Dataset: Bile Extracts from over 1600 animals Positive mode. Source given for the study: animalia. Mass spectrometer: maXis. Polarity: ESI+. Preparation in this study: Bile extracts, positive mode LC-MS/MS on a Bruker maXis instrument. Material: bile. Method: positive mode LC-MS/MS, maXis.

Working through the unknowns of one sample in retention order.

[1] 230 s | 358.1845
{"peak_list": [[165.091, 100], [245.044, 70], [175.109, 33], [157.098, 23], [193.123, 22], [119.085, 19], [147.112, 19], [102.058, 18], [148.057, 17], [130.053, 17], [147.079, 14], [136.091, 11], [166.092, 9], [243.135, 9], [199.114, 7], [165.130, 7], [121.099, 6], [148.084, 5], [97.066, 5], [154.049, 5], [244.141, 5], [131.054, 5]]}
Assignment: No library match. No confident formula. Low-mass fragments fit 147.112 C6H15N2O2+, 119.085 C9H11+, 97.066 C6H9O+.

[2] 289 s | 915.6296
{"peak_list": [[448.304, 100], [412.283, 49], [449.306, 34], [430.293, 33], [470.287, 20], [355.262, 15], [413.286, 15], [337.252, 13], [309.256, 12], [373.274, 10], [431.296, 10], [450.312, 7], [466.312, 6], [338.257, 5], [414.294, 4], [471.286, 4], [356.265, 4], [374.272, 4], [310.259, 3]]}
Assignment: Best ion formula, uncertain: C52H92KO10+. This ion alone may not settle the call. (p = 0.73).
Peaks:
373.274 C24H37O3+

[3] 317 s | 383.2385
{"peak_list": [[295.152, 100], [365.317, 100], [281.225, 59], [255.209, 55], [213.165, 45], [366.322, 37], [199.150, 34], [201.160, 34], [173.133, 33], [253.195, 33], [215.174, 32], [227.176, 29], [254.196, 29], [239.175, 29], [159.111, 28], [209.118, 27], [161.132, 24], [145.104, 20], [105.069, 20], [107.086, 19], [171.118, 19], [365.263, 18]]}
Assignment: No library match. No confident formula. Neutral losses: C5H7NO3 to 254.196. Low-mass fragments fit 173.133 C13H17+, 171.118 C13H15+, 107.086 C8H11+.

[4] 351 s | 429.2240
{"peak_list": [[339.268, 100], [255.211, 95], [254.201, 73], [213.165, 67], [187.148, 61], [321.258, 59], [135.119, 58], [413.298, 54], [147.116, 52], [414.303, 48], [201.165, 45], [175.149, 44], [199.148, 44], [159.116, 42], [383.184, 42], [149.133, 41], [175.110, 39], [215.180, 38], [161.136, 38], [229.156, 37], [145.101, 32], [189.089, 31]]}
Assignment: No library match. No confident formula. Neutral losses: C2H6O to 383.184. Low-mass fragments fit 149.133 C11H17+, 147.116 C11H15+, 145.101 C11H13+.

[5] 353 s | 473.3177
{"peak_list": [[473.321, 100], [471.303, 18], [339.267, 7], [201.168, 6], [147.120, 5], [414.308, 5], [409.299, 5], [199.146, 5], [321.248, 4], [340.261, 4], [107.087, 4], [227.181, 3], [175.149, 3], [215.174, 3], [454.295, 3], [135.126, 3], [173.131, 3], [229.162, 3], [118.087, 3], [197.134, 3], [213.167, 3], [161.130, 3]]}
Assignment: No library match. Formula candidates: C28H45N2O2S+, score 0.11. Low-mass fragments fit 118.087 C5H12NO2+.

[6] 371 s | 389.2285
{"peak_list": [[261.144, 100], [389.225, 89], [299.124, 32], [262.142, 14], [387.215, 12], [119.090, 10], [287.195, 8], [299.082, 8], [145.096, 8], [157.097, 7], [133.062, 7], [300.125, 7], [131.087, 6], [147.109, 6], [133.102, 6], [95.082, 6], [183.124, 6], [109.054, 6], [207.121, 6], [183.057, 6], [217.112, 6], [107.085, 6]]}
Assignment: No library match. No confident formula. Low-mass fragments fit 145.096 C6H13N2O2+, 133.102 C10H13+, 107.085 C8H11+.

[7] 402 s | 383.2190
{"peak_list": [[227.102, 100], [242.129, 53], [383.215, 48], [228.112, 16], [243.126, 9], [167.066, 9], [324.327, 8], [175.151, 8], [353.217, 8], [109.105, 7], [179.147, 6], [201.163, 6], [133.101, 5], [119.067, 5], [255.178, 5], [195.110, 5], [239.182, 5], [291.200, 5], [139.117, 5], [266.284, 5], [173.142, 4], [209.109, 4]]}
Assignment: Best ion formula, uncertain: C22H32NaO4+. This ion alone may not settle the call.

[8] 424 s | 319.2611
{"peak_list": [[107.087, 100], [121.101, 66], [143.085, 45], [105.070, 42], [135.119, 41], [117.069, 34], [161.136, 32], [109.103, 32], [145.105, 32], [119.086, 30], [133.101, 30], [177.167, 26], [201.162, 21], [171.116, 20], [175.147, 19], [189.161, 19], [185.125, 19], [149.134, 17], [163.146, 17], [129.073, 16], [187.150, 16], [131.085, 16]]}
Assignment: Composition C21H35O2+; not identified further.

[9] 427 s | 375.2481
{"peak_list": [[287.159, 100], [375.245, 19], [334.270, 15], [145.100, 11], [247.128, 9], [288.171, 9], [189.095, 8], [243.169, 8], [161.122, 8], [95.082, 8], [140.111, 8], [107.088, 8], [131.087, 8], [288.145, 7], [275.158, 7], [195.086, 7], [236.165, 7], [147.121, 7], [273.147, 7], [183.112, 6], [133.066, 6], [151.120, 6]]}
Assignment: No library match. Formula candidates: C18H35N2O6+, score 0.21.

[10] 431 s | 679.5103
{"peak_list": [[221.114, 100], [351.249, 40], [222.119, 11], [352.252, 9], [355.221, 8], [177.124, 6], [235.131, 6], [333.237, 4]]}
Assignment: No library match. Formula candidates: C35H71N2O10+, score 0.18.
